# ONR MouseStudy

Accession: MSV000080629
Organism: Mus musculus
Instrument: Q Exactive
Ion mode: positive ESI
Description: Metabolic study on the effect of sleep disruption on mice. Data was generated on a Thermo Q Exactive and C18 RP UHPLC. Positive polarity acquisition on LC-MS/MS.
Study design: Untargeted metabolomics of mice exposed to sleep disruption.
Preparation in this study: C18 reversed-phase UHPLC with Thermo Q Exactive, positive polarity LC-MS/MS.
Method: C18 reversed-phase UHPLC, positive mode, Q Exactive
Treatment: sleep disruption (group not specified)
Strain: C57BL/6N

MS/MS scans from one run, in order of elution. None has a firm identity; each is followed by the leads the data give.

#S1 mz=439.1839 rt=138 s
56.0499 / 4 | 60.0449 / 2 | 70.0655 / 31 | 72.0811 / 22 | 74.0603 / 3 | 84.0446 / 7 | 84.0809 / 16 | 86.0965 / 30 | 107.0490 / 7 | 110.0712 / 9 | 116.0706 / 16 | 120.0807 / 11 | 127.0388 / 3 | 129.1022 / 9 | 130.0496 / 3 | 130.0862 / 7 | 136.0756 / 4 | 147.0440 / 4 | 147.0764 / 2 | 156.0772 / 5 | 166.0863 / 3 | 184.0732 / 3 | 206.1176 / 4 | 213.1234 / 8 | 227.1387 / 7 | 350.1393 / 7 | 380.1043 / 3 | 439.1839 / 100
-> Likely formula C22H28N2O6 ([M+Na]+, ion C22H28N2NaO6+). Class: Phenols. Another ion of the same compound would help confirm this.
Peak formulas, by exact mass: m/z 439.1839 precursor; m/z 350.1393 C21H20NO4+ (loss of CH8NNaO2); m/z 227.1387 C11H19N2O3+; m/z 206.1176 C12H16NO2+; m/z 184.0732 C10H11NNaO+; m/z 166.0863 C9H12NO2+; m/z 156.0772 C9H11NNa+; m/z 147.0764 C5H11N2O3+; m/z 147.0440 C9H7O2+; m/z 136.0756 C8H10NO+; m/z 130.0862 C6H12NO2+; m/z 130.0496 C5H8NO3+; m/z 129.1022 C6H13N2O+; m/z 127.0388 C6H7O3+; m/z 120.0807 C8H10N+; m/z 116.0706 C5H10NO2+; m/z 107.0490 C7H7O+; m/z 86.0965 C5H12N+; m/z 84.0809 C5H10N+; m/z 84.0446 C4H6NO+; m/z 74.0603 C3H8NO+; m/z 72.0811 C4H10N+; m/z 70.0655 C4H8N+; m/z 60.0449 C2H6NO+; m/z 56.0499 C3H6N+

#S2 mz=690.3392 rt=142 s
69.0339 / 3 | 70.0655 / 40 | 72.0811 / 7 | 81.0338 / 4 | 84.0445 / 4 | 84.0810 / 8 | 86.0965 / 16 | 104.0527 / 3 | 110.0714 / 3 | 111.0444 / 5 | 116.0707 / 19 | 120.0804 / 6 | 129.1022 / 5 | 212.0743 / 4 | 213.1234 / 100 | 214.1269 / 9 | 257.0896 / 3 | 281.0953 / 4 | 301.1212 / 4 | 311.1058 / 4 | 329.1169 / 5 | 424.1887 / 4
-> Likely formula C30H51N5O11S ([M+H]+, ion C30H52N5O11S+).
Candidates for C30H51N5O11S [M+H]+, with the chance of each: CSCCC(NCC(=O)C(O)C(O)C(O)CO)C(=O)NC(C)C(=O)NC(CC(C)C)C(=O)N1CCCC1C(=O)N1CCCC1C(=O)O (in silico), p=0.20; none of these, p=0.80
Peak formulas, by exact mass: m/z 213.1234 C10H17N2O3+; m/z 212.0743 C10H14NO2S+; m/z 129.1022 C6H13N2O+; m/z 120.0804 C8H10N+; m/z 116.0707 C5H10NO2+; m/z 111.0444 C6H7O2+; m/z 86.0965 C5H12N+; m/z 84.0810 C5H10N+; m/z 81.0338 C5H5O+; m/z 72.0811 C4H10N+; m/z 70.0655 C4H8N+

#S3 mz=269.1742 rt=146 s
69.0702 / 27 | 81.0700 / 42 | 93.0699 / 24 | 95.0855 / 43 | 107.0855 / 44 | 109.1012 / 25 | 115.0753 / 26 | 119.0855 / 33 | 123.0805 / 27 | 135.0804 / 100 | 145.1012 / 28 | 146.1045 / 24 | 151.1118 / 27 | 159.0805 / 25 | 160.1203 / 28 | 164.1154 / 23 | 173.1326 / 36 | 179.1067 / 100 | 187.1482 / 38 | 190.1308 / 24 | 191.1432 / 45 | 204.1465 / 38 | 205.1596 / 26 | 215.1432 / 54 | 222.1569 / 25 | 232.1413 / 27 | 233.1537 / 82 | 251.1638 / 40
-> Likely formula C15H24O4 ([M+H]+, ion C15H25O4+).
Candidates for C15H24O4 [M+H]+, with the chance of each: Deoxydihydro-artemisinin, CC1CCC2C(C)C(O)OC3OC4(C)CCC1C32O4, p=0.10; CC1CCC2C(C)COC3OC4(C)CCC1C32OO4, p=0.03; none of these, p=0.87
Peak formulas, by exact mass: m/z 251.1638 C15H23O3+ (loss of H2O); m/z 233.1537 C15H21O2+ (loss of 2 H2O); m/z 215.1432 C15H19O+ (loss of 3 H2O); m/z 205.1596 C14H21O+ (loss of CH2O2 + H2O); m/z 191.1432 C13H19O+ (loss of C2H6O3); m/z 187.1482 C14H19+ (loss of CH6O4); m/z 179.1067 C11H15O2+ (loss of C4H10O2); m/z 173.1326 C13H17+ (loss of C2H8O4); m/z 151.1118 C10H15O+; m/z 145.1012 C11H13+; m/z 135.0804 C9H11O+; m/z 123.0805 C8H11O+; m/z 119.0855 C9H11+; m/z 115.0753 C6H11O2+; m/z 109.1012 C8H13+; m/z 107.0855 C8H11+; m/z 95.0855 C7H11+; m/z 93.0699 C7H9+; m/z 81.0700 C6H9+; m/z 69.0702 C5H9+

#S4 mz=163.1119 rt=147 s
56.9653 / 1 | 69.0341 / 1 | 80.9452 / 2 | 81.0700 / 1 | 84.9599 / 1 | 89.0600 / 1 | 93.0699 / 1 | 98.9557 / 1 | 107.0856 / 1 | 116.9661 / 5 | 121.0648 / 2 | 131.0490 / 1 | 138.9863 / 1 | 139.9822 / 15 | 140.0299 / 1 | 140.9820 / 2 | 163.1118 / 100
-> Tentative composition C11H15O+. A better scan would help confirm this.

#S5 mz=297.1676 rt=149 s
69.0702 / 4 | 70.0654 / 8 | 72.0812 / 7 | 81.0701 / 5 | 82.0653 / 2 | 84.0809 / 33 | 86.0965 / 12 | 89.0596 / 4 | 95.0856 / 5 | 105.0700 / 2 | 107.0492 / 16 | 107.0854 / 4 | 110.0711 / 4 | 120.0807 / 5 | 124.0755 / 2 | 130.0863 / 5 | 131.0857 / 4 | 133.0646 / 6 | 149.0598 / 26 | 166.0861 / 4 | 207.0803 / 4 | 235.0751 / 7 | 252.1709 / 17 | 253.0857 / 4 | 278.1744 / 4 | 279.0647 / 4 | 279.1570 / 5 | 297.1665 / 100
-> Neutral losses: H2O to 279.1570. Fragments with one fitting formula: 131.0857 C10H11+, 120.0807 C8H10N+, 107.0854 C8H11+, 105.0700 C8H9+, 95.0856 C7H11+, 89.0596 C4H9O2+, 86.0965 C5H12N+, 84.0809 C5H10N+, 82.0653 C5H8N+, 81.0701 C6H9+, 72.0812 C4H10N+, 70.0654 C4H8N+, 69.0702 C5H9+. Often a marker: 86.0965 (leucine or isoleucine immonium), 84.0809 (lysine or pipecolate immonium), 70.0654 (proline immonium); isomers are possible.

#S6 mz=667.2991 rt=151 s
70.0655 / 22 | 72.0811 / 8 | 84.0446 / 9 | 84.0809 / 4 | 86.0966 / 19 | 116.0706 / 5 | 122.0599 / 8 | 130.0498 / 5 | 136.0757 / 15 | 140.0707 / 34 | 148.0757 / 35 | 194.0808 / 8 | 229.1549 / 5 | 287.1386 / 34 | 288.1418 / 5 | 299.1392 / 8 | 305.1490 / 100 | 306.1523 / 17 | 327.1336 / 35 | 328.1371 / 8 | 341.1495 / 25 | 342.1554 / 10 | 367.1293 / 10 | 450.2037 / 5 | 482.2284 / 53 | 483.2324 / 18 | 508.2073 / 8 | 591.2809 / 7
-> Tentative composition C34H43N4O10+.
Peak formulas, by exact mass: m/z 591.2809 C32H39N4O7+ (loss of C2H4O3); m/z 508.2073 C27H30N3O7+; m/z 482.2284 C26H32N3O6+; m/z 450.2037 C25H28N3O5+; m/z 367.1293 C20H19N2O5+; m/z 341.1495 C19H21N2O4+; m/z 327.1336 C18H19N2O4+; m/z 305.1490 C16H21N2O4+; m/z 299.1392 C17H19N2O3+; m/z 287.1386 C16H19N2O3+; m/z 229.1549 C11H21N2O3+; m/z 194.0808 C10H12NO3+; m/z 148.0757 C9H10NO+; m/z 140.0707 C7H10NO2+; m/z 136.0757 C8H10NO+; m/z 130.0498 C5H8NO3+; m/z 122.0599 C7H8NO+; m/z 116.0706 C5H10NO2+; m/z 86.0966 C5H12N+; m/z 84.0809 C5H10N+; m/z 84.0446 C4H6NO+; m/z 72.0811 C4H10N+; m/z 70.0655 C4H8N+

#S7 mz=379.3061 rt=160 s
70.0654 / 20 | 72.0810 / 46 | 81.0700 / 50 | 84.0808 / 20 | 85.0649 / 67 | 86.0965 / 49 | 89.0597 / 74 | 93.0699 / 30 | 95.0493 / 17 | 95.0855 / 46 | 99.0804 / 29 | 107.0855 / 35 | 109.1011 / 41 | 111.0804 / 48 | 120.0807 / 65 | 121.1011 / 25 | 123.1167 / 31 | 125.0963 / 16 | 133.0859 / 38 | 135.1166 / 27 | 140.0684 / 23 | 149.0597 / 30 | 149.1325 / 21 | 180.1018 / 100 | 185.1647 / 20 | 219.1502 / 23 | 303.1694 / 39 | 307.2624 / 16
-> Fragments with one fitting formula: 149.1325 C11H17+, 135.1166 C10H15+, 123.1167 C9H15+, 120.0807 C8H10N+, 109.1011 C8H13+, 107.0855 C8H11+, 95.0855 C7H11+, 93.0699 C7H9+, 89.0597 C4H9O2+, 86.0965 C5H12N+, 84.0808 C5H10N+, 81.0700 C6H9+, 72.0810 C4H10N+, 70.0654 C4H8N+. Often a marker: 120.0807 (phenylalanine immonium), 89.0597 (polyethylene glycol unit), 86.0965 (leucine or isoleucine immonium); isomers are possible.

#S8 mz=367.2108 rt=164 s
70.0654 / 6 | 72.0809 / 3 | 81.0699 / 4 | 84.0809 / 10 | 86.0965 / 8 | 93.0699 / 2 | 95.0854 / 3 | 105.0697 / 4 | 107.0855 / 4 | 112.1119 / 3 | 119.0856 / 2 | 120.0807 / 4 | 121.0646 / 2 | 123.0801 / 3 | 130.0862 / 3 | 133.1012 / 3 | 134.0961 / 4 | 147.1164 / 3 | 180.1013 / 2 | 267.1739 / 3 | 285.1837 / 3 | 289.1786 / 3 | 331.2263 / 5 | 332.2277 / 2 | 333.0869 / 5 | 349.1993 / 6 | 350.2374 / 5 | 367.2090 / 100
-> Neutral losses: H2O to 349.1993. Fragments with one fitting formula: 147.1164 C11H15+, 134.0961 C9H12N+, 120.0807 C8H10N+, 119.0856 C9H11+, 112.1119 C7H14N+, 107.0855 C8H11+, 105.0697 C8H9+, 95.0854 C7H11+, 93.0699 C7H9+, 86.0965 C5H12N+, 84.0809 C5H10N+, 81.0699 C6H9+, 72.0809 C4H10N+, 70.0654 C4H8N+. Often a marker: 120.0807 (phenylalanine immonium), 86.0965 (leucine or isoleucine immonium), 84.0809 (lysine or pipecolate immonium); isomers are possible.

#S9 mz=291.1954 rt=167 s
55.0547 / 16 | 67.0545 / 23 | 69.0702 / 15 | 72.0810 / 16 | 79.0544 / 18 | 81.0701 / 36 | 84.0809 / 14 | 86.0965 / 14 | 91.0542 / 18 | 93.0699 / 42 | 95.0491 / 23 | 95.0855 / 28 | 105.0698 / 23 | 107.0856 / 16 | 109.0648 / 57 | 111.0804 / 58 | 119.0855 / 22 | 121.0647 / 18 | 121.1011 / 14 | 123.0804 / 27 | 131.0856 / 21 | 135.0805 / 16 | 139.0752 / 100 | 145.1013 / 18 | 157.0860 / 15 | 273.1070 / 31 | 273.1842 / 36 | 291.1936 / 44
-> Neutral losses: H2O to 273.1842. Fragments with one fitting formula: 145.1013 C11H13+, 131.0856 C10H11+, 119.0855 C9H11+, 107.0856 C8H11+, 105.0698 C8H9+, 95.0855 C7H11+, 93.0699 C7H9+, 91.0542 C7H7+, 86.0965 C5H12N+, 84.0809 C5H10N+, 81.0701 C6H9+, 79.0544 C6H7+, 72.0810 C4H10N+, 69.0702 C5H9+, 67.0545 C5H7+, 55.0547 C4H7+. Often a marker: 91.0542 (benzyl or tropylium); isomers are possible.

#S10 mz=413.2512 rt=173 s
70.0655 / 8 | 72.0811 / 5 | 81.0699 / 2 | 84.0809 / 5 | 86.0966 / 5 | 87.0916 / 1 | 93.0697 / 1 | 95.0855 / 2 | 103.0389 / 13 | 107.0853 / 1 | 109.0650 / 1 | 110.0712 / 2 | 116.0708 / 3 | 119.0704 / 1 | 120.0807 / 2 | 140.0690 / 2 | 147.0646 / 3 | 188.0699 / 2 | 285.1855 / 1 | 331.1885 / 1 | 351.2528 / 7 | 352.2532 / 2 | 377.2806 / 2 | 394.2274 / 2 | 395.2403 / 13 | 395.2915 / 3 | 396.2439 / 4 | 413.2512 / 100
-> Tentative composition C23H33N4O3+. A better scan would help confirm this.
Peak formulas, by exact mass: m/z 413.2512 precursor; m/z 351.2528 C22H31N4+ (loss of CH2O3); m/z 331.1885 C18H25N3O3+•; m/z 285.1855 C19H25O2+; m/z 188.0699 C11H10NO2+; m/z 140.0690 C5H8N4O+•; m/z 120.0807 C8H10N+; m/z 119.0704 C5H11O3+; m/z 116.0708 C5H10NO2+; m/z 110.0712 C5H8N3+; m/z 109.0650 C7H9O+; m/z 107.0853 C8H11+; m/z 103.0389 C4H7O3+; m/z 95.0855 C7H11+; m/z 93.0697 C7H9+; m/z 87.0916 C4H11N2+; m/z 86.0966 C5H12N+; m/z 84.0809 C5H10N+; m/z 81.0699 C6H9+; m/z 72.0811 C4H10N+; m/z 70.0655 C4H8N+

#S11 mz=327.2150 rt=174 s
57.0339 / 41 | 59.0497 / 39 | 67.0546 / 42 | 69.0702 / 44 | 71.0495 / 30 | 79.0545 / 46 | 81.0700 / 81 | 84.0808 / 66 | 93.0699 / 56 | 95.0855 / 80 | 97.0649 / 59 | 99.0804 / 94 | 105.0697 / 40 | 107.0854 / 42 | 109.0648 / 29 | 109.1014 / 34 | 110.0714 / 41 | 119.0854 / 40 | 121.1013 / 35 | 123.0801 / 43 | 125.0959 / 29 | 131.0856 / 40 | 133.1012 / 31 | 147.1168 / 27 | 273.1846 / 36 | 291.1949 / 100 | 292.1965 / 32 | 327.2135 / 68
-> Neutral losses: 2 H2O to 291.1949, 3 H2O to 273.1846. Fragments with one fitting formula: 147.1168 C11H15+, 131.0856 C10H11+, 119.0854 C9H11+, 109.1014 C8H13+, 107.0854 C8H11+, 105.0697 C8H9+, 95.0855 C7H11+, 93.0699 C7H9+, 84.0808 C5H10N+, 81.0700 C6H9+, 79.0545 C6H7+, 69.0702 C5H9+, 67.0546 C5H7+, 59.0497 C3H7O+, 57.0339 C3H5O+. Often a marker: 84.0808 (lysine or pipecolate immonium); isomers are possible.

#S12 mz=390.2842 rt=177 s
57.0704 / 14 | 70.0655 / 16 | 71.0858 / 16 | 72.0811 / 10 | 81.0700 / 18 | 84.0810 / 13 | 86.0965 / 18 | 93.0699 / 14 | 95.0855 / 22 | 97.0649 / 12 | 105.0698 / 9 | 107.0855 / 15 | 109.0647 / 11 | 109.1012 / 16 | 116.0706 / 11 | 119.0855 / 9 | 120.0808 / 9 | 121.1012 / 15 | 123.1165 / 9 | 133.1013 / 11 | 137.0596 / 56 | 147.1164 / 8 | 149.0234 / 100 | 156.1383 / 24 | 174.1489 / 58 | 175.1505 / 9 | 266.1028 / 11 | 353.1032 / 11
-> Tentative composition C20H40NO6+.
Peak formulas, by exact mass: m/z 174.1489 C9H20NO2+; m/z 156.1383 C9H18NO+; m/z 149.0234 C8H5O3+; m/z 147.1164 C11H15+; m/z 137.0596 C8H9O2+; m/z 123.1165 C9H15+; m/z 119.0855 C9H11+; m/z 109.1012 C8H13+; m/z 109.0647 C7H9O+; m/z 107.0855 C8H11+; m/z 105.0698 C8H9+; m/z 97.0649 C6H9O+; m/z 95.0855 C7H11+; m/z 93.0699 C7H9+; m/z 81.0700 C6H9+; m/z 71.0858 C5H11+; m/z 57.0704 C4H9+

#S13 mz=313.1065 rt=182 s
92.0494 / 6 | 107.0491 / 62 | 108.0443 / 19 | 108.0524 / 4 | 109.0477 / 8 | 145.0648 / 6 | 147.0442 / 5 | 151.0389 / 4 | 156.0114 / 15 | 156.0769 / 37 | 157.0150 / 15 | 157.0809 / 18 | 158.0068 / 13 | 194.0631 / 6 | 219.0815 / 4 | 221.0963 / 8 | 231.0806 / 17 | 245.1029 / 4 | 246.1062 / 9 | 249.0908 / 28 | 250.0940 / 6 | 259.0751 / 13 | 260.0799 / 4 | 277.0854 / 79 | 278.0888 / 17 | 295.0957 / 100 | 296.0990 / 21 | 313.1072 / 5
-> Likely formula C18H16O5 ([M+H]+, ion C18H17O5+).
Peak formulas, by exact mass: m/z 313.1072 precursor; m/z 295.0957 C18H15O4+ (loss of H2O); m/z 277.0854 C18H13O3+ (loss of 2 H2O); m/z 259.0751 C18H11O2+ (loss of 3 H2O); m/z 249.0908 C17H13O2+ (loss of CH2O2 + H2O); m/z 231.0806 C17H11O+ (loss of CH6O4); m/z 221.0963 C16H13O+ (loss of C2H4O4); m/z 219.0815 C16H11O+ (loss of C2H6O4); m/z 147.0442 C9H7O2+; m/z 145.0648 C10H9O+; m/z 107.0491 C7H7O+

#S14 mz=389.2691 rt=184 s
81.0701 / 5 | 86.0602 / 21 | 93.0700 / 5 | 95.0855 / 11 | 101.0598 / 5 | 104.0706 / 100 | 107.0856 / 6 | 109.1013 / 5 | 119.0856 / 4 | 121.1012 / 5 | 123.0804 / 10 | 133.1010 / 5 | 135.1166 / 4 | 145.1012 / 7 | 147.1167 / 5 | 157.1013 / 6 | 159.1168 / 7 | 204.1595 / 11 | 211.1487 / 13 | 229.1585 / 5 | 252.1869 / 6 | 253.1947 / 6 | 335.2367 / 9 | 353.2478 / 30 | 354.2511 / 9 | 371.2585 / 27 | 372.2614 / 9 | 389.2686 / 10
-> Tentative composition C24H37O4+. Some main peaks are unassigned, so the spectrum may be mixed.

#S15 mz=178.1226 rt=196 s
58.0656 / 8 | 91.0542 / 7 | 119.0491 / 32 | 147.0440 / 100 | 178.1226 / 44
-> Likely formula C11H16NO ([M]+, ion C11H16NO+). Some main peaks are unassigned, so the spectrum may be mixed.

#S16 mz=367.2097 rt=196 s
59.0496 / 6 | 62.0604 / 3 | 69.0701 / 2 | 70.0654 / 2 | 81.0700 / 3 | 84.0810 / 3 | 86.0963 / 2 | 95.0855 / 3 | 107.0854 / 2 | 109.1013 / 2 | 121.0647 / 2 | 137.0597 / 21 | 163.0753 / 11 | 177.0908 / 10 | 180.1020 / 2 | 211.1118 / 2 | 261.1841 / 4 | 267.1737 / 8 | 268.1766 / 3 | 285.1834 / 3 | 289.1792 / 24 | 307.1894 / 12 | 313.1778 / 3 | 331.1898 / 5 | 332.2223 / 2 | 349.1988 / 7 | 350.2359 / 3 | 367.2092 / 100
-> Neutral losses: H2O to 349.1988, 2 H2O to 331.1898, 3 H2O to 313.1778, C2H4O2 to 307.1894. Fragments with one fitting formula: 109.1013 C8H13+, 107.0854 C8H11+, 95.0855 C7H11+, 86.0963 C5H12N+, 84.0810 C5H10N+, 81.0700 C6H9+, 70.0654 C4H8N+, 69.0701 C5H9+, 62.0604 C2H8NO+, 59.0496 C3H7O+.

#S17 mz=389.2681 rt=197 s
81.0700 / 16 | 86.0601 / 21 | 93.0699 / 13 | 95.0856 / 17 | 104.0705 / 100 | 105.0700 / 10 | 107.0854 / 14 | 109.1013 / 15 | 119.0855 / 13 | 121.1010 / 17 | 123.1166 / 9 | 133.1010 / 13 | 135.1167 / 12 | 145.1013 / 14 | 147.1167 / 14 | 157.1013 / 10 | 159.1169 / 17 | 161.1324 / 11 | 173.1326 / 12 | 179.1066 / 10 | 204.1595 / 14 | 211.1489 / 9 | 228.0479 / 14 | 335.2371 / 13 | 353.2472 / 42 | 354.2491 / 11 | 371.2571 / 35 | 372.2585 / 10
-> Composition C24H37O4+; not identified further. Class: Steroids and steroid derivatives.
Peak formulas, by exact mass: m/z 371.2571 C24H35O3+ (loss of H2O); m/z 353.2472 C24H33O2+ (loss of 2 H2O); m/z 335.2371 C24H31O+ (loss of 3 H2O); m/z 211.1489 C16H19+; m/z 179.1066 C11H15O2+; m/z 173.1326 C13H17+; m/z 161.1324 C12H17+; m/z 159.1169 C12H15+; m/z 157.1013 C12H13+; m/z 147.1167 C11H15+; m/z 145.1013 C11H13+; m/z 135.1167 C10H15+; m/z 123.1166 C9H15+; m/z 119.0855 C9H11+; m/z 109.1013 C8H13+; m/z 107.0854 C8H11+; m/z 105.0700 C8H9+; m/z 95.0856 C7H11+; m/z 93.0699 C7H9+; m/z 81.0700 C6H9+

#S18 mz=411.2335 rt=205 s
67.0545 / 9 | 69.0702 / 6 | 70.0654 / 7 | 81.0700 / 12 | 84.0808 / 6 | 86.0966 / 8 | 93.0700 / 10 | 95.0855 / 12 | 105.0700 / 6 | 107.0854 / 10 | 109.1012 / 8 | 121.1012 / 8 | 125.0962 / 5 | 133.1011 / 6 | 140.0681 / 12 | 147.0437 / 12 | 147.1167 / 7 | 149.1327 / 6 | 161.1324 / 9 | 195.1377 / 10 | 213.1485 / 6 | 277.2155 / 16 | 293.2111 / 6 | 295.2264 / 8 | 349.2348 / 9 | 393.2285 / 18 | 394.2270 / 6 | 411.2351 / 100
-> Fragments with one fitting formula: 161.1324 C12H17+, 149.1327 C11H17+, 147.1167 C11H15+, 109.1012 C8H13+, 107.0854 C8H11+, 105.0700 C8H9+, 95.0855 C7H11+, 93.0700 C7H9+, 86.0966 C5H12N+, 84.0808 C5H10N+, 81.0700 C6H9+, 70.0654 C4H8N+, 69.0702 C5H9+, 67.0545 C5H7+. Often a marker: 86.0966 (leucine or isoleucine immonium), 84.0808 (lysine or pipecolate immonium), 70.0654 (proline immonium); isomers are possible.

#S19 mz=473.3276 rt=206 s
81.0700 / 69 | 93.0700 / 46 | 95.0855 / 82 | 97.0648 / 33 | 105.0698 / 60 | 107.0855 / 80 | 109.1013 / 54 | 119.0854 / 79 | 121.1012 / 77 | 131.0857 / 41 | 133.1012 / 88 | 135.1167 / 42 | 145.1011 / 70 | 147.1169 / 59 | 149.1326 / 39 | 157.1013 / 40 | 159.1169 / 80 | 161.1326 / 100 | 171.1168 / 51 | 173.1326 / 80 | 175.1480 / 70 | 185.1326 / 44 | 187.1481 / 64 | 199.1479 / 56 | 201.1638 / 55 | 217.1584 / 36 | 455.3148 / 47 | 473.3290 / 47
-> Fragments with one fitting formula: 173.1326 C13H17+, 171.1168 C13H15+, 161.1326 C12H17+, 159.1169 C12H15+, 157.1013 C12H13+, 149.1326 C11H17+, 147.1169 C11H15+, 145.1011 C11H13+, 135.1167 C10H15+, 131.0857 C10H11+, 119.0854 C9H11+, 109.1013 C8H13+, 107.0855 C8H11+, 105.0698 C8H9+, 95.0855 C7H11+, 93.0700 C7H9+, 81.0700 C6H9+.
